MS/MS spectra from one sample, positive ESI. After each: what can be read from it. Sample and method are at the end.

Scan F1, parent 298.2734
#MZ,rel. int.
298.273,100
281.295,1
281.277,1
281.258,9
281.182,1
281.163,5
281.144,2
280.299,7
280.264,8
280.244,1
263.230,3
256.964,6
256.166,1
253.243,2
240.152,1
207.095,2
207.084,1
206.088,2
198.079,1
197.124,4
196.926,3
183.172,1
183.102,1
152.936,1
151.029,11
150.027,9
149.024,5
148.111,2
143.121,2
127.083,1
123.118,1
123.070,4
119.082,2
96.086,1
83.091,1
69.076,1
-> Tentative composition C18H36NO2+. It comes off at 1.9 min.

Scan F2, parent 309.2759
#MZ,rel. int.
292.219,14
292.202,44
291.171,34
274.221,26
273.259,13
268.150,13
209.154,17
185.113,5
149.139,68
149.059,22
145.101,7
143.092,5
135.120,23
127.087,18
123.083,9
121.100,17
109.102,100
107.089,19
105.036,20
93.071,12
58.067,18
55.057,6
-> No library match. No confident formula. Low-mass fragments fit 109.102 C8H13+. It comes off at 1.7 min.

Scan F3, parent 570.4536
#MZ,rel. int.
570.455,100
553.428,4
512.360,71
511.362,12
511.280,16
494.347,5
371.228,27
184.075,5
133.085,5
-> Likely formula C29H60O9 ([M+NH4]+, ion C29H64NO9+). It comes off at 1.9 min.

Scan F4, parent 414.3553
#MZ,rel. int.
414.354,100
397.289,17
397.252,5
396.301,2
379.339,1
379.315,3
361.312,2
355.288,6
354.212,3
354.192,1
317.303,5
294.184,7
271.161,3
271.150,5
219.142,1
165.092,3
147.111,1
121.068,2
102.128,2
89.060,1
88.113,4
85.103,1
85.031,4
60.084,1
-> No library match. No confident formula. Low-mass fragments fit 165.092 C10H13O2+, 102.128 C6H16N+, 89.060 C4H9O2+, 88.113 C5H14N+. It comes off at 1.7 min.

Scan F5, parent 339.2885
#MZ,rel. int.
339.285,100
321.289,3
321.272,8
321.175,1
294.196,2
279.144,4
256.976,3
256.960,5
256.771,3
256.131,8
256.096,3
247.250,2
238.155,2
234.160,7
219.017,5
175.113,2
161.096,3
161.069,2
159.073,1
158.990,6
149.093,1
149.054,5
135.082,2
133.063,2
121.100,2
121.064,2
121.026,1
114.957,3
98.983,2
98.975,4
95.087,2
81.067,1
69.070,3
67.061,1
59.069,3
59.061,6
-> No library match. No confident formula. Low-mass fragments fit 69.070 C5H9+, 59.061 C2H7N2+. It comes off at 1.7 min.

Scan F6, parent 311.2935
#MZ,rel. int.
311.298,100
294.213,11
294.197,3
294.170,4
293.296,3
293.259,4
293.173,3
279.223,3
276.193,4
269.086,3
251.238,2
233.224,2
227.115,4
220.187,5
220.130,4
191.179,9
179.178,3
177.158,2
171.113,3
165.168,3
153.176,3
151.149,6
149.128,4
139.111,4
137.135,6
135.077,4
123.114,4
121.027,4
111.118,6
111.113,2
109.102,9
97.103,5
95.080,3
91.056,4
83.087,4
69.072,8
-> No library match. No confident formula. Low-mass fragments fit 151.149 C11H19+. It comes off at 1.8 min.

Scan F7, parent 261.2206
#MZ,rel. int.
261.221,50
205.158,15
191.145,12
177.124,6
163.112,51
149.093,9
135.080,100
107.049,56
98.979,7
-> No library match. Tentative formulas, best first: C18H29O+ 0.86. Under C18H29O+: assigned ions: 205.158 C14H21O+, 163.112 C11H15O+, 135.080 C9H11O+, 107.049 C7H7O+. Losses from the precursor: C4H8 to 205.158. It comes off at 1.8 min.

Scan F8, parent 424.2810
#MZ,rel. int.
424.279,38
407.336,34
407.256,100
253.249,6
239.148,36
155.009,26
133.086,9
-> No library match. No confident formula. Losses from the precursor: NH3 to 407.256. Low-mass fragments fit 133.086 C6H13O3+. It comes off at 1.7 min.

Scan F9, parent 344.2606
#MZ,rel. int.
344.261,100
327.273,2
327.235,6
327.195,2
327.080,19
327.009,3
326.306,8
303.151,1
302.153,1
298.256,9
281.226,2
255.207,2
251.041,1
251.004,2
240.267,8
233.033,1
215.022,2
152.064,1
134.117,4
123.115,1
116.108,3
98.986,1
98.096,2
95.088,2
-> Likely formula C19H37NO2S ([M+H]+, ion C19H38NO2S+). It comes off at 1.9 min.

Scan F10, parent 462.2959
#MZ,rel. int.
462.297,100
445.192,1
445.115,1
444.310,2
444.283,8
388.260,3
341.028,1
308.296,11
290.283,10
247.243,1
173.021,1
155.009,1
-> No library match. Tentative formulas, best first: C25H40N3O5+ 0.43. It comes off at 1.6 min.

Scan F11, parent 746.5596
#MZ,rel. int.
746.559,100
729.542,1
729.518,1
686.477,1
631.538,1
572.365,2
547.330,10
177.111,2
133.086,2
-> Likely formula C37H76O13 ([M+NH4]+, ion C37H80NO13+). Likely class: Organooxygen compounds. It comes off at 1.8 min.
Possible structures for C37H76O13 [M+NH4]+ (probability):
- 0.12 CCCCCCCCCCCCCOCCOCCOCCOCCOCCOCCOCCOCCOCCOCCOCCOCCO
- 0.05 CCCCCCCCCCCC(C)OCCOCCOCCOCCOCCOCCOCCOCCOCCOCCOCCOCCO (in silico)
- 0.83 other
Peak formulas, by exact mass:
- 746.559 = C37H80NO13+ (precursor)
- 547.330 = C24H51O13+ (C13H29N lost)
- 133.086 = C6H13O3+

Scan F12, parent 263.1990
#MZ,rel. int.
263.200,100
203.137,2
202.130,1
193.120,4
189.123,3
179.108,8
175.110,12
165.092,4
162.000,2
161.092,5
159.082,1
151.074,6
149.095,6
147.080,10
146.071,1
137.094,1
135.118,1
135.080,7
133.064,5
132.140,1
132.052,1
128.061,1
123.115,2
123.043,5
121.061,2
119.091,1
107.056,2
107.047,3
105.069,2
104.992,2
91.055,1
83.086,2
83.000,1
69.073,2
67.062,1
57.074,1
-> Likely formula C17H26O2 ([M+H]+, ion C17H27O2+). This scan alone may not settle the call. It comes off at 1.8 min.
Peak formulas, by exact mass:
- 263.200 = C17H27O2+ (precursor)
- 179.108 = C11H15O2+ (C6H12 lost)
- 151.074 = C9H11O2+ (C8H16 lost)
- 149.095 = C10H13O+ (C7H14O lost)
- 147.080 = C10H11O+ (C7H16O lost)
- 135.080 = C9H11O+ (C8H16O lost)
- 133.064 = C9H9O+ (C8H18O lost)
- 123.043 = C7H7O2+ (C10H20 lost)
- 105.069 = C8H9+ (C9H18O2 lost)
- 91.055 = C7H7+ (C10H20O2 lost)
- 83.086 = C6H11+ (C11H16O2 lost)

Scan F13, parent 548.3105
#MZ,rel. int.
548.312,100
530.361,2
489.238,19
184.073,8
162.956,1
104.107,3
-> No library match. No confident formula. Losses from the precursor: C3H9N to 489.238. Low-mass fragments fit 104.107 C5H14NO+. Commonly read as 104.107 (choline), though other structures fit. It comes off at 1.9 min.

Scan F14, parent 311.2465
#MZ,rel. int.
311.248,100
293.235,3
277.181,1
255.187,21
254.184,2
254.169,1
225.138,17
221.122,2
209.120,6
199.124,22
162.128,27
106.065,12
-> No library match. No confident formula. Low-mass fragments fit 162.128 C11H16N+, 106.065 C7H8N+. It comes off at 2.0 min.

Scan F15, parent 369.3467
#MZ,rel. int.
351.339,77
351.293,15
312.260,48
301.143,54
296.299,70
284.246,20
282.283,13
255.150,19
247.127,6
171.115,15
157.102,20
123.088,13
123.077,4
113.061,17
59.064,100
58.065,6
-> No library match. No confident formula. Low-mass fragments fit 157.102 C12H13+, 113.061 C6H9O2+, 58.065 C3H8N+. It comes off at 1.8 min.

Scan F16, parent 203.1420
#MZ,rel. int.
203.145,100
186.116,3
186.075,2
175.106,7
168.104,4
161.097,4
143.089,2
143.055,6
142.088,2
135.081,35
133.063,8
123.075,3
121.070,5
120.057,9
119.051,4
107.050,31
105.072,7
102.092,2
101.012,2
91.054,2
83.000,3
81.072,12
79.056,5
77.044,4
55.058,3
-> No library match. No confident formula. Losses from the precursor: H2O + NH3 to 168.104. Low-mass fragments fit 135.081 C9H11O+, 107.050 C7H7O+. It comes off at 1.9 min.

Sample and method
Species: Mus musculus
Time: 16 weeks of age
Material: dorsal root ganglia
Treatment: high-fat diet plus streptozotocin
Strain: C57BL/6
Study: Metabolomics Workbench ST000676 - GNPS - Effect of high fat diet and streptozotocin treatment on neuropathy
